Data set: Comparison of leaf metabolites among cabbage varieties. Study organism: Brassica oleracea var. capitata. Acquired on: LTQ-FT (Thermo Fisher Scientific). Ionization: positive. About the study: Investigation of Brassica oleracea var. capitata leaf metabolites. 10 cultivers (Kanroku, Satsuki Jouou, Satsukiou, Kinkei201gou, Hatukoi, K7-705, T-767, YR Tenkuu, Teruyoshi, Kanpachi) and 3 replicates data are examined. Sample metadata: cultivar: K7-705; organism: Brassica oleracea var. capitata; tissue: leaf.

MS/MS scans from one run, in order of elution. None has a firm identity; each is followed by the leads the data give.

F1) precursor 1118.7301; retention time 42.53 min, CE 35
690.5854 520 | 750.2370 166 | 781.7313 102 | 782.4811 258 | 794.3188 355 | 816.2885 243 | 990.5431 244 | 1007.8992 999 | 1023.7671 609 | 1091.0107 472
Best ion formula, uncertain: C60H96N9O11+. This ion alone may not settle the call. Some main peaks are unassigned, so the spectrum may be mixed.

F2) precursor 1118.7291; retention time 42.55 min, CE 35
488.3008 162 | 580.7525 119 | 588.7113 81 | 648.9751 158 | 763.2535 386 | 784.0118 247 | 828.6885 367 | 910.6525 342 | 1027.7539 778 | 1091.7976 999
Best ion formula, uncertain: C60H96N9O11+. This ion alone may not settle the call. Some main peaks are unassigned, so the spectrum may be mixed.

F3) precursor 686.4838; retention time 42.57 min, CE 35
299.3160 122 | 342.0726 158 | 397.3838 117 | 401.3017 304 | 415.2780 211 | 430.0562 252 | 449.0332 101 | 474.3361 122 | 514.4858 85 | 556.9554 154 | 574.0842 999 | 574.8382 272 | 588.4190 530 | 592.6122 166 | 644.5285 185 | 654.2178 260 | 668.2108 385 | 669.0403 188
Best ion formula, uncertain: C38H70O8P+. The selected precursor is its M+1 isotope peak.

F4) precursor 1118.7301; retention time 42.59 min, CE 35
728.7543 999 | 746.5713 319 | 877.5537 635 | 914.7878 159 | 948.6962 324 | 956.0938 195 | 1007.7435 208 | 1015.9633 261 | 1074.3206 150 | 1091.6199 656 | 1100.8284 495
Best ion formula, uncertain: C60H96N9O11+. This ion alone may not settle the call.

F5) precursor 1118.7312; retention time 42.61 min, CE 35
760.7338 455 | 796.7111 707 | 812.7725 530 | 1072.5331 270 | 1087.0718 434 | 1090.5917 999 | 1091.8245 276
Best ion formula, uncertain: C60H96N9O11+. This ion alone may not settle the call. Some main peaks are unassigned, so the spectrum may be mixed.

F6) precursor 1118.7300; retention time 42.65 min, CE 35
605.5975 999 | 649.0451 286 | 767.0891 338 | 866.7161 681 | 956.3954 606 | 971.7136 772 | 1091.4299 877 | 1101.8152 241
Best ion formula, uncertain: C60H96N9O11+. This ion alone may not settle the call. Some main peaks are unassigned, so the spectrum may be mixed.

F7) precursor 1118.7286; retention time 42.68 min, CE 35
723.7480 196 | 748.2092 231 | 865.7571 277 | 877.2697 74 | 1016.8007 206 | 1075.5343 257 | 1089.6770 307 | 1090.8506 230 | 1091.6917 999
Best ion formula, uncertain: C60H96N9O11+. This ion alone may not settle the call.

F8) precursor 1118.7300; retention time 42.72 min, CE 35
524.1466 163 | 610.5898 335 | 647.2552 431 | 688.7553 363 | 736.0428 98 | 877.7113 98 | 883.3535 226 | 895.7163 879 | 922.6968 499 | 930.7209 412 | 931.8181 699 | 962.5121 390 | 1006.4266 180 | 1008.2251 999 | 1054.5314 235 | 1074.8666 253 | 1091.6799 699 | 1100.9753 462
Best ion formula, uncertain: C60H96N9O11+. This ion alone may not settle the call. Some main peaks are unassigned, so the spectrum may be mixed.

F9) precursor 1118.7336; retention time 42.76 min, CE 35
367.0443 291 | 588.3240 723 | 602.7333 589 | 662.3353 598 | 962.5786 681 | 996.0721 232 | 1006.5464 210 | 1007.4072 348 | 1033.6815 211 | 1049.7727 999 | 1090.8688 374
Best ion formula, uncertain: C60H96N9O11+. This ion alone may not settle the call. Some main peaks are unassigned, so the spectrum may be mixed.

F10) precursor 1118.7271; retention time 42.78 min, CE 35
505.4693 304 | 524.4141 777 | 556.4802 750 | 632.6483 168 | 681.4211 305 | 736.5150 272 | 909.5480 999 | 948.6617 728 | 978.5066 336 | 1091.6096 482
Best ion formula, uncertain: C60H96N9O11+. This ion alone may not settle the call.

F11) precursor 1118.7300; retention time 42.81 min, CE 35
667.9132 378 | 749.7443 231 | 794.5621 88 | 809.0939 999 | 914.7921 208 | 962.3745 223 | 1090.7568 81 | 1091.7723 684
Best ion formula, uncertain: C60H96N9O11+. This ion alone may not settle the call. Some main peaks are unassigned, so the spectrum may be mixed.

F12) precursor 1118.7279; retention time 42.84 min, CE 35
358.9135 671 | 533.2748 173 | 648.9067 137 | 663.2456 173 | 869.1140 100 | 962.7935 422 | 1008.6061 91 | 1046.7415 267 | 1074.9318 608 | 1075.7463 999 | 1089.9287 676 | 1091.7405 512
Best ion formula, uncertain: C60H96N9O11+. This ion alone may not settle the call. Some main peaks are unassigned, so the spectrum may be mixed.

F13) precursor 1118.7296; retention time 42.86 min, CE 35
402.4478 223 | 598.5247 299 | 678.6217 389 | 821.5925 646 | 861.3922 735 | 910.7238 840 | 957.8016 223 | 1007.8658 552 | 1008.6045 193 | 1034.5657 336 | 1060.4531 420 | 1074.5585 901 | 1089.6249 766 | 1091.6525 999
Best ion formula, uncertain: C60H96N9O11+. This ion alone may not settle the call. Some main peaks are unassigned, so the spectrum may be mixed.

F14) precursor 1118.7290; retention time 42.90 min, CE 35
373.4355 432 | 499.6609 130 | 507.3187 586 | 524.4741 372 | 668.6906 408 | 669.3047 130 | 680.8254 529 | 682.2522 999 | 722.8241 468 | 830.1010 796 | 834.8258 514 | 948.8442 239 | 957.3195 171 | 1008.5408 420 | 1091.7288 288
Best ion formula, uncertain: C60H96N9O11+. This ion alone may not settle the call. Some main peaks are unassigned, so the spectrum may be mixed.

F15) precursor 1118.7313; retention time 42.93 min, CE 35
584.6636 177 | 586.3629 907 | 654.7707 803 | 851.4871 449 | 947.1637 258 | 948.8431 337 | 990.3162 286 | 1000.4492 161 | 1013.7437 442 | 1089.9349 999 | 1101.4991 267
Best ion formula, uncertain: C60H96N9O11+. This ion alone may not settle the call. Some main peaks are unassigned, so the spectrum may be mixed.

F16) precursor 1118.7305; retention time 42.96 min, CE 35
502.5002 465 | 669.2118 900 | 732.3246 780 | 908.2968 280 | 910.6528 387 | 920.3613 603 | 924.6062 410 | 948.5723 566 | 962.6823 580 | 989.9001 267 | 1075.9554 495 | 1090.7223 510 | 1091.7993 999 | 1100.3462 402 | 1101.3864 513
Best ion formula, uncertain: C60H96N9O11+. This ion alone may not settle the call.

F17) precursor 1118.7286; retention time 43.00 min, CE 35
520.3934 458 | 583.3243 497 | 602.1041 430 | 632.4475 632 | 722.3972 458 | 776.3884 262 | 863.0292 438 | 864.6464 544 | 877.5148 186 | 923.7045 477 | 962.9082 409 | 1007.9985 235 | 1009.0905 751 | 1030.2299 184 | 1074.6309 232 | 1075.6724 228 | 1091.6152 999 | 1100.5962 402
Best ion formula, uncertain: C60H96N9O11+. This ion alone may not settle the call. Some main peaks are unassigned, so the spectrum may be mixed.

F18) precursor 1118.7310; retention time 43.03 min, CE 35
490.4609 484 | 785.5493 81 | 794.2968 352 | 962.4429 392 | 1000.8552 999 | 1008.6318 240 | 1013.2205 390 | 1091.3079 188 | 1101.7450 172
Best ion formula, uncertain: C60H96N9O11+. This ion alone may not settle the call. Some main peaks are unassigned, so the spectrum may be mixed.

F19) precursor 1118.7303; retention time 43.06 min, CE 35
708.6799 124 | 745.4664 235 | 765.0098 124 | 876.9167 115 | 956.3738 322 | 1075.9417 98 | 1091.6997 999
Best ion formula, uncertain: C60H96N9O11+. This ion alone may not settle the call.

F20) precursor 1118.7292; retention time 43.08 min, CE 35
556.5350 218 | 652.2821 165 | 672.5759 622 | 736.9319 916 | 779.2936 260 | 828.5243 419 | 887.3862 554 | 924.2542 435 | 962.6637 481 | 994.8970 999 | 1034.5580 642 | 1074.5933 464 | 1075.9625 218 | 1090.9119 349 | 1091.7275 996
Best ion formula, uncertain: C60H96N9O11+. This ion alone may not settle the call. Some main peaks are unassigned, so the spectrum may be mixed.

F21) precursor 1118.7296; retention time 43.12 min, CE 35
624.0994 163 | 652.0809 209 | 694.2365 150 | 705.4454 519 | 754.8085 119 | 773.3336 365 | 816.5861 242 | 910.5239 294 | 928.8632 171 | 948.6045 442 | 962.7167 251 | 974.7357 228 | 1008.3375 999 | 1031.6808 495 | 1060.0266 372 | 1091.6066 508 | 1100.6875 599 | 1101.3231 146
Best ion formula, uncertain: C60H96N9O11+. This ion alone may not settle the call.

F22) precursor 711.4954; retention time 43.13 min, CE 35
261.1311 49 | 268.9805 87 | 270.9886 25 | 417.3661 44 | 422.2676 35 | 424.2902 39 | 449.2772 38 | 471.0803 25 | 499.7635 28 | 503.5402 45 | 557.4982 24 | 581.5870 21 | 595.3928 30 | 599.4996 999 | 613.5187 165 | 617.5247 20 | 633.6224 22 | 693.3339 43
Losses from the precursor: H3PO4 to 613.5187. A weak lead: PA 37:4, C40H71O8P, [M+H]+.

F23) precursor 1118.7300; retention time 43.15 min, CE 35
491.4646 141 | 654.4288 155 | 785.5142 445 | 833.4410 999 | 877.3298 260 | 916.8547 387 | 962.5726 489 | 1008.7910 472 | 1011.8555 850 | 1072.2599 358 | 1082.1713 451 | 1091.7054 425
Best ion formula, uncertain: C60H96N9O11+. This ion alone may not settle the call. Some main peaks are unassigned, so the spectrum may be mixed.

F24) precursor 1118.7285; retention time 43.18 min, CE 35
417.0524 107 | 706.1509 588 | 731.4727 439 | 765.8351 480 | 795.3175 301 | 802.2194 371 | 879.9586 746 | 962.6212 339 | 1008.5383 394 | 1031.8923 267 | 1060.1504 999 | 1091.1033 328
Best ion formula, uncertain: C60H96N9O11+. This ion alone may not settle the call. Some main peaks are unassigned, so the spectrum may be mixed.

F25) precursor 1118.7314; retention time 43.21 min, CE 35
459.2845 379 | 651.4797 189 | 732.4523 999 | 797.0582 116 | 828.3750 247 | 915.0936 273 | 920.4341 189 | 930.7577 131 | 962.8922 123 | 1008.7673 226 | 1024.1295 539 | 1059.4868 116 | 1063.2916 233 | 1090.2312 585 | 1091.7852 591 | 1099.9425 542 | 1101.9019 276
Best ion formula, uncertain: C60H96N9O11+. This ion alone may not settle the call. Some main peaks are unassigned, so the spectrum may be mixed.
